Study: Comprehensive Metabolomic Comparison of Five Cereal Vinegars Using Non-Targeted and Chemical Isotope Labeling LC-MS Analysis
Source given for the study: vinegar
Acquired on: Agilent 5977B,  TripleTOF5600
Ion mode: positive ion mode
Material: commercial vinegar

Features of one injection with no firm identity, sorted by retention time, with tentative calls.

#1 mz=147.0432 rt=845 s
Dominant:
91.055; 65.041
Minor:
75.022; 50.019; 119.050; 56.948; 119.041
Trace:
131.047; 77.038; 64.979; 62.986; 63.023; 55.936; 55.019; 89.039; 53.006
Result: Fragments with one fitting formula: 91.055 C7H7+, 89.039 C7H5+, 77.038 C6H5+, 63.023 C5H3+, 55.019 C3H3O+. Often a marker: 91.055 (benzyl or tropylium); isomers are possible. No confident formula. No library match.

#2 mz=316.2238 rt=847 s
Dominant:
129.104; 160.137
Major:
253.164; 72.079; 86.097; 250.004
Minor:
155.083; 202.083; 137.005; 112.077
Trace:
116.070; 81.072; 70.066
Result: Fragments with one fitting formula: 116.070 C5H10NO2+, 112.077 C6H10NO+, 86.097 C5H12N+. Often a marker: 86.097 (leucine or isoleucine immonium); isomers are possible. No confident formula. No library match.

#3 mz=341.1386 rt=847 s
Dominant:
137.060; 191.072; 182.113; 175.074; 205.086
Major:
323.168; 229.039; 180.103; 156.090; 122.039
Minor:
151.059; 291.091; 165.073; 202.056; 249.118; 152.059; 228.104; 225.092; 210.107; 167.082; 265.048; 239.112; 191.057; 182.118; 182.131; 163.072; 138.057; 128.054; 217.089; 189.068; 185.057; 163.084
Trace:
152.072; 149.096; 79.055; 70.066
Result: Fragments with one fitting formula: 152.072 C8H10NO2+, 79.055 C6H7+, 70.066 C4H8N+. No confident formula. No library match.

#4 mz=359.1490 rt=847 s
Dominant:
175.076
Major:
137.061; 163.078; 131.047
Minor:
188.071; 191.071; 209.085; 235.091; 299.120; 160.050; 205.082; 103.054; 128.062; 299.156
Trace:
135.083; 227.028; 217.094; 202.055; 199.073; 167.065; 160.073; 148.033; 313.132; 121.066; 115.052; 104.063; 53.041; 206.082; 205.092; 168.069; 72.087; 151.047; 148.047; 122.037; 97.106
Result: Fragments with one fitting formula: 121.066 C8H9O+, 103.054 C8H7+. No confident formula. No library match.

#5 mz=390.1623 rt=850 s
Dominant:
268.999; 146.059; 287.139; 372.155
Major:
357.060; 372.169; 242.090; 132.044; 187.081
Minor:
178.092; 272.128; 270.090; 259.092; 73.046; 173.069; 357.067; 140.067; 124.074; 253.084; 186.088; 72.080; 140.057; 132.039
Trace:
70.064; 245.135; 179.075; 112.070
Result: Mass differences fit H2O to 372.155. Fragments with one fitting formula: 72.080 C4H10N+, 70.064 C4H8N+. No confident formula. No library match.

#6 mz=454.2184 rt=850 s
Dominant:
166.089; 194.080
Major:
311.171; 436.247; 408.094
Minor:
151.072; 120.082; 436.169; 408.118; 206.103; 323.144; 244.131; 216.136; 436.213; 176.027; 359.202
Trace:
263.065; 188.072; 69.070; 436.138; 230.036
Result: Fragments with one fitting formula: 120.082 C8H10N+, 69.070 C5H9+. Often a marker: 120.082 (phenylalanine immonium); isomers are possible. No confident formula. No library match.

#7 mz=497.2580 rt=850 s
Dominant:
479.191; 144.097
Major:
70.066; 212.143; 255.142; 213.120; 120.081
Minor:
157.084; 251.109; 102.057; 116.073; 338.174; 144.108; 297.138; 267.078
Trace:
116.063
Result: Fragments with one fitting formula: 120.081 C8H10N+, 70.066 C4H8N+. Often a marker: 120.081 (phenylalanine immonium), 70.066 (proline immonium); isomers are possible. No confident formula. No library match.

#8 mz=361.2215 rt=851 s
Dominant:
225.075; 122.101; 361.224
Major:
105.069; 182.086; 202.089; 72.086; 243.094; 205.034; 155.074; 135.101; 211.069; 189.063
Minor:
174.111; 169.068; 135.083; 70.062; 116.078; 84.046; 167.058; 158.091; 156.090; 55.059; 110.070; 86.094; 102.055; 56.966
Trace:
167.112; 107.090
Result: Fragments with one fitting formula: 135.101 C6H15O3+, 102.055 C4H8NO2+, 84.046 C4H6NO+. Often a marker: 84.046 (glutamate or glutamine fragment); isomers are possible. No confident formula. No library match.
